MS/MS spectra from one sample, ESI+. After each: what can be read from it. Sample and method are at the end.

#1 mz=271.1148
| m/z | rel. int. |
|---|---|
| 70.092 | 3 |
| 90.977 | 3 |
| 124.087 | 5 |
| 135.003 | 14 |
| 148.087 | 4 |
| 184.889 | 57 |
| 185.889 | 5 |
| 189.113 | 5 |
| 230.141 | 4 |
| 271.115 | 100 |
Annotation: Low-mass fragments fit 124.087 C6H10N3+. RT = 541 s

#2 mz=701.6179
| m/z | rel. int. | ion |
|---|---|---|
| 105.070 | 51 | C8H9+ |
| 117.070 | 29 | C9H9+ |
| 131.086 | 38 | C10H11+ |
| 384.326 | 100 | C26H42NO+ |
| 385.329 | 7 |  |
| 401.351 | 49 | C26H45N2O+ |
| 402.356 | 10 |  |
| 452.950 | 6 |  |
| 495.318 | 6 |  |
| 665.599 | 20 | C44H77N2O2+ (2 H2O lost) |
Annotation: Best ion formula, uncertain: C44H81N2O4+. (p = 0.64). RT = 528 s.
Ranked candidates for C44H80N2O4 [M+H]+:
  CCCCCCC(O)CCCCCCCCCCC(=O)NCc1cccc(CNC(=O)CCCCCCCCCCC(O)CCCCCC)c1: 32%
  CCCCCCC(O)CCCCCCCCCCC(=O)NCc1ccc(CNC(=O)CCCCCCCCCCC(O)CCCCCC)cc1: 8%
  CCC(O)CCCCCCCCCCCCCCC(=O)NCc1cccc(CNC(=O)CCCCCCCCCCCCCCC(O)CC)c1: 3%
  CCCC(O)CCCCCCCCCCCCCC(=O)NCc1cccc(CNC(=O)CCCCCCCCCCCCCC(O)CCC)c1: 3%
  other: 54%

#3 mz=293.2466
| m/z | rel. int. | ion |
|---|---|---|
| 67.055 | 65 | C5H7+ |
| 81.070 | 94 | C6H9+ |
| 95.085 | 100 | C7H11+ |
| 109.101 | 44 | C8H13+ |
| 123.117 | 26 | C9H15+ |
| 137.133 | 14 | C10H17+ |
| 173.132 | 13 |  |
| 243.210 | 15 | C18H27+ (CH6O2 lost) |
| 261.221 | 12 | C18H29O+ (CH4O lost) |
| 293.246 | 17 | precursor |
Annotation: Tentatively the lipid FA 18:3 methyl ester (C19H32O2, [M+H]+). (p = 0.84). RT = 431 s

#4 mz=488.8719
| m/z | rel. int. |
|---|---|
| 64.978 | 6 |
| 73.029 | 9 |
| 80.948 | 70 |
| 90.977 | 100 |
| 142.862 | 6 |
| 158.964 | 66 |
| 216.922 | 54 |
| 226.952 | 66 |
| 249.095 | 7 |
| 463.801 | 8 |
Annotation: Likely inorganic or metal-containing ion. (p = 0.80). RT = 475 s

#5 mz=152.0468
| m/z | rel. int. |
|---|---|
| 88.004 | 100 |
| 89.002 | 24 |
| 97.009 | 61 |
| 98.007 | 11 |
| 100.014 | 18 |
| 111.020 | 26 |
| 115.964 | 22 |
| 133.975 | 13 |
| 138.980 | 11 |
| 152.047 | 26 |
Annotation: Best ion formula, uncertain: C6H11KNO+. This ion alone may not settle the call. Some main peaks are unassigned, so the spectrum may be mixed. RT = 522 s

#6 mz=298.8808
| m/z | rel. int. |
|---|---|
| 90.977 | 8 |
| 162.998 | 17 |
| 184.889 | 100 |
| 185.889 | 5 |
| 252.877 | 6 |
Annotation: Likely inorganic or metal-containing ion. (p = 0.80). RT = 541 s

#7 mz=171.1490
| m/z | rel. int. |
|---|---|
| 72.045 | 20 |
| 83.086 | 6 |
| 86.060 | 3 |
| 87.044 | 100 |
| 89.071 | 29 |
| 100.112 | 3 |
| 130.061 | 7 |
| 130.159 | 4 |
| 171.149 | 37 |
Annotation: C9H19N2O+; most likely C9H18N2O as [M+H]+. No structure assigned. Some main peaks are unassigned, so the spectrum may be mixed. RT = 520 s

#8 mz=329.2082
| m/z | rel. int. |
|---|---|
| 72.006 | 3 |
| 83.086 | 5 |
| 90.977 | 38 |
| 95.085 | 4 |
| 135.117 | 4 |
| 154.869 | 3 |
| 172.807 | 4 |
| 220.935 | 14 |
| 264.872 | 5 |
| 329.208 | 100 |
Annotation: Composition C19H30NaO3+; not identified further. This ion alone may not settle the call. RT = 426 s

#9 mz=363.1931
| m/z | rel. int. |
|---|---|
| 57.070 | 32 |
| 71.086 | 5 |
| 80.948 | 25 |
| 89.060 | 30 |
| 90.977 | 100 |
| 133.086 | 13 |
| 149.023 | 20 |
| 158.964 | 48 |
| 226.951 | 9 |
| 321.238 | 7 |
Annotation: Low-mass fragments fit 133.086 C6H13O3+, 89.060 C4H9O2+, 57.070 C4H9+. Often a marker: 89.060 (polyethylene glycol unit); isomers are possible. RT = 425 s

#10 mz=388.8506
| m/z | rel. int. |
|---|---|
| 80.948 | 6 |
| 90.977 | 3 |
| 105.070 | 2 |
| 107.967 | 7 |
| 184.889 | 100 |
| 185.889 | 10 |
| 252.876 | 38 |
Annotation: Likely inorganic or metal-containing ion. (p = 0.80). RT = 547 s

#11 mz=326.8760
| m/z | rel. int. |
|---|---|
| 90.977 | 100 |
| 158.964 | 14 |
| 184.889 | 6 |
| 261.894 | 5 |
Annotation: Probably not a sample metabolite as such: salt cluster ion, C2H6O6Cl2Na4K+. (p = 0.97). RT = 531 s

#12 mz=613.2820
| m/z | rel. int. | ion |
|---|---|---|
| 126.022 | 28 | C2H8NO3S+ |
| 208.064 | 9 | C7H14NO4S+ |
| 209.133 | 11 |  |
| 227.143 | 9 | C16H19O+ |
| 319.242 | 12 |  |
| 337.253 | 40 |  |
| 462.268 | 100 | C22H40NO9+ |
| 463.273 | 12 |  |
| 480.278 | 38 |  |
| 498.286 | 24 |  |
Annotation: [M+NH4]+ of C26H45NO10S2; a weak lead is 3-Sulfocholyltaurine, CC(CCC(=O)NCCS(=O)(=O)O)C1CCC2C3C(O)CC4CC(OS(=O)(=O)O)CCC4(C)C3CC(O)C12C or something close to it. Class: Steroids and steroid derivatives. (p = 0.52). RT = 452 s.
Ranked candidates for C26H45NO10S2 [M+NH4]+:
  3-Sulfocholyltaurine, CC(CCC(=O)NCCS(=O)(=O)O)C1CCC2C3C(O)CC4CC(OS(=O)(=O)O)CCC4(C)C3CC(O)C12C: 28%
  CC(CCC(=O)NCCS(=O)(=O)O)C1CCC2C3C(OS(=O)(=O)O)CC4CC(O)CCC4(C)C3CC(O)C12C: 14%
  CC(CCC(=O)NCCS(=O)(=O)O)C1CCC2C3C(O)CC4CC(O)CCC4(C)C3CC(OS(=O)(=O)O)C12C (in silico): 3%
  other: 55%

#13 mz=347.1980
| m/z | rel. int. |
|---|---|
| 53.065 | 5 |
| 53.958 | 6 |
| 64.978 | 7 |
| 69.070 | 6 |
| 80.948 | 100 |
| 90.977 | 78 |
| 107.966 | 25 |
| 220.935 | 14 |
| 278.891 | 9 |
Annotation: Composition C19H32KO3+; not identified further. This ion alone may not settle the call. Some main peaks are unassigned, so the spectrum may be mixed. RT = 446 s

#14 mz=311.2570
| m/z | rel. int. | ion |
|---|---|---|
| 57.070 | 54 | C4H9+ |
| 71.086 | 44 | C5H11+ |
| 81.070 | 51 | C6H9+ |
| 90.977 | 42 |  |
| 95.085 | 40 | C7H11+ |
| 107.967 | 41 |  |
| 141.127 | 60 | C9H17O+ |
| 183.138 | 100 | C11H19O2+ |
| 270.279 | 38 |  |
| 279.231 | 42 | C18H31O2+ (CH4O lost) |
Annotation: C19H35O3+; most likely C19H34O3 as [M+H]+. No structure assigned. (p = 0.76). RT = 463 s

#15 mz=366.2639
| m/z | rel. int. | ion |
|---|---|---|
| 90.977 | 20 |  |
| 125.096 | 14 | C8H13O+ |
| 140.143 | 17 | C9H18N+ |
| 154.123 | 14 | C9H16NO+ |
| 275.201 | 13 | C18H27O2+ (C3H9NO2 lost) |
| 292.227 | 24 | C18H30NO2+ (C3H6O2 lost) |
| 306.243 | 21 | C19H32NO2+ (C2H4O2 lost) |
| 307.225 | 38 |  |
| 324.254 | 24 | C19H34NO3+ (C2H2O lost) |
| 366.264 | 100 | precursor |
Annotation: Composition C21H36NO4+; not identified further. (p = 0.99). RT = 415 s

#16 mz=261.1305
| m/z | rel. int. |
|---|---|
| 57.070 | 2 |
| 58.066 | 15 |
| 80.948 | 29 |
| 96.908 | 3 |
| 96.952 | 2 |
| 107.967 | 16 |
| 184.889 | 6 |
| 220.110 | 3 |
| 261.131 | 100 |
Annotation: Best ion formula, uncertain: C10H22NaO6+. This ion alone may not settle the call. RT = 543 s

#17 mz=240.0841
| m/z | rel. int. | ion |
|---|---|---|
| 73.029 | 7 | C3H5O2+ |
| 86.060 | 5 | C4H8NO+ |
| 87.044 | 71 | C4H7O2+ |
| 89.060 | 2 |  |
| 90.977 | 5 |  |
| 158.081 | 30 | C7H12NO3+ (C2H3NaO2 lost) |
| 172.097 | 100 | C8H14NO3+ (CHNaO2 lost) |
| 173.100 | 5 |  |
| 240.084 | 16 | precursor |
Annotation: Best ion formula, uncertain: C9H15NNaO5+. This ion alone may not settle the call. (p = 0.86). RT = 459 s

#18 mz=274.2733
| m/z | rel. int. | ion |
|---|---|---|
| 70.065 | 3 |  |
| 71.086 | 2 | C5H11+ |
| 80.948 | 12 |  |
| 88.076 | 4 |  |
| 90.977 | 3 |  |
| 106.086 | 5 |  |
| 111.124 | 3 |  |
| 161.805 | 2 |  |
| 256.263 | 4 | C16H34NO+ (H2O lost) |
| 274.274 | 100 | precursor |
Annotation: Composition C16H36NO2+; not identified further. Class: Fatty Acyls. (p = 0.99). RT = 433 s

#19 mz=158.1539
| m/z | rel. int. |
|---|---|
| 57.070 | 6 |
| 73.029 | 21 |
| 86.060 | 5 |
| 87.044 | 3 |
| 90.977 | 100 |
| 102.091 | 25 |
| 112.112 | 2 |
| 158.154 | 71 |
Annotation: Best ion formula, uncertain: C9H20NO+. RT = 557 s

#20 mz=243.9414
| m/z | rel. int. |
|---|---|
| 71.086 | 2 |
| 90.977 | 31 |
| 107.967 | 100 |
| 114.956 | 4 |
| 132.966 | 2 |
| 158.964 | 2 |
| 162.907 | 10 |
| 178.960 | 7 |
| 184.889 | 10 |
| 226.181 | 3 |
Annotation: Likely inorganic or metal-containing ion. (p = 0.80). RT = 489 s

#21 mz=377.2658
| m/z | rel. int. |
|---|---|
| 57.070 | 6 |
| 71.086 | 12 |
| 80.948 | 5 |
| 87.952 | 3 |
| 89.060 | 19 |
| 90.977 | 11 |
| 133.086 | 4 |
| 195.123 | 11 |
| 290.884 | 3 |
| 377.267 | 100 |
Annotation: Low-mass fragments fit 133.086 C6H13O3+, 89.060 C4H9O2+, 71.086 C5H11+, 57.070 C4H9+. Often a marker: 133.086 (polyethylene glycol unit), 89.060 (polyethylene glycol unit); isomers are possible. RT = 429 s

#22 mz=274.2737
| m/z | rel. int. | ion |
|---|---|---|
| 57.070 | 3 | C4H9+ |
| 70.065 | 3 | C4H8N+ |
| 80.948 | 13 |  |
| 87.044 | 3 | C4H7O2+ |
| 88.076 | 9 | C4H10NO+ |
| 106.086 | 4 | C4H12NO2+ |
| 107.967 | 3 |  |
| 255.758 | 2 |  |
| 256.263 | 3 | C16H34NO+ (H2O lost) |
| 274.274 | 100 | precursor |
Annotation: Composition C16H36NO2+; not identified further. (p = 0.91). RT = 454 s.
Ranked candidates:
  Lauryldiethanolamine, CCCCCCCCCCCCN(CCO)CCO as [M+H]+: 30%
  Palmitic acid, CCCCCCCCCCCCCCCC(=O)O as [M+NH4]+: 6%
  other: 64%

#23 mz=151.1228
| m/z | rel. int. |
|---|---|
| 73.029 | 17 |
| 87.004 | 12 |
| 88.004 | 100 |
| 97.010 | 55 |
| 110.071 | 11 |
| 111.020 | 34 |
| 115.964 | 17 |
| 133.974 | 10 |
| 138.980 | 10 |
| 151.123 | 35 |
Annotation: Not annotated. RT = 549 s

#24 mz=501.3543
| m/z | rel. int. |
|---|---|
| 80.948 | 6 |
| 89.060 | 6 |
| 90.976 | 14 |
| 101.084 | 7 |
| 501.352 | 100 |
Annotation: Composition C29H50NaO5+; not identified further. This ion alone may not settle the call. RT = 432 s

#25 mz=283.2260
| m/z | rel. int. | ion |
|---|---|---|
| 57.070 | 80 | C4H9+ |
| 81.070 | 53 | C6H9+ |
| 95.085 | 64 | C7H11+ |
| 97.101 | 38 | C7H13+ |
| 109.101 | 62 | C8H13+ |
| 121.101 | 58 | C9H13+ |
| 125.096 | 88 | C8H13O+ |
| 135.117 | 42 | C10H15+ |
| 242.285 | 100 |  |
| 251.201 | 67 | C16H27O2+ (CH4O lost) |
Annotation: Best ion formula, uncertain: C17H31O3+. This scan alone may not settle the call. (p = 0.76). RT = 425 s

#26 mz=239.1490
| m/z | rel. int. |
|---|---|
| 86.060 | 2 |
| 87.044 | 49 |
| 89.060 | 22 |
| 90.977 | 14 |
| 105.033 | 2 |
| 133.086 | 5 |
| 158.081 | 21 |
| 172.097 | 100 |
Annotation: C10H23O6+; most likely C10H22O6 as [M+H]+. No structure assigned. Some main peaks are unassigned, so the spectrum may be mixed. RT = 539 s

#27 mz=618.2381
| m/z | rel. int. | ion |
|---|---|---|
| 73.038 | 7 |  |
| 90.977 | 12 |  |
| 131.930 | 7 |  |
| 140.069 | 12 | C5H11NNaO2+ |
| 148.004 | 100 |  |
| 345.236 | 15 |  |
| 395.255 | 13 |  |
| 428.303 | 8 |  |
| 502.257 | 14 |  |
| 520.268 | 12 |  |
Annotation: [M+Na]+ of C26H45NO10S2; a weak lead is 3-Sulfocholyltaurine, CC(CCC(=O)NCCS(=O)(=O)O)C1CCC2C3C(O)CC4CC(OS(=O)(=O)O)CCC4(C)C3CC(O)C12C or something close to it. (p = 0.50). RT = 412 s.
Ranked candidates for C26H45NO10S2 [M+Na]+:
  3-Sulfocholyltaurine, CC(CCC(=O)NCCS(=O)(=O)O)C1CCC2C3C(O)CC4CC(OS(=O)(=O)O)CCC4(C)C3CC(O)C12C: 13%
  CC(CCC(=O)NCCS(=O)(=O)O)C1CCC2C3C(OS(=O)(=O)O)CC4CC(O)CCC4(C)C3CC(O)C12C: 9%
  CC(CCC(=O)NCCS(=O)(=O)O)C1CCC2C3C(OS(=O)(=O)O)C(O)C4CC(O)CCC4(C)C3CCC12C: 7%
  other: 71%

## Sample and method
Organism: Mus musculus
Acquired on: Q Exactive
Preparation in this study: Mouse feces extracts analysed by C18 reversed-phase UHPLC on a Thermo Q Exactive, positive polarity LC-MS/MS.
Material: feces
Medium: high-fat diet
Study: SEED - Fpr1
